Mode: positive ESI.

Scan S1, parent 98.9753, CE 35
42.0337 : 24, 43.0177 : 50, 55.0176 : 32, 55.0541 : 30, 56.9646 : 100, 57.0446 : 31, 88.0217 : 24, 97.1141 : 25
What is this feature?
Neutral losses: C2H2O to 56.9646. Formula: undetermined. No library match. Elutes at 656 s.

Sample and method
Source: Homo sapiens
Instrument: Thermo Orbitrap Fusion Lumos Tribrid
This injection: time: day 28 after CAR T infusion; treatment: CD19 CAR T cell therapy; method: HILIC positive; clinical group: leukemia, long-term responder to CD19 CAR T therapy; material: bone marrow serum; outcome: Long-term responders
Data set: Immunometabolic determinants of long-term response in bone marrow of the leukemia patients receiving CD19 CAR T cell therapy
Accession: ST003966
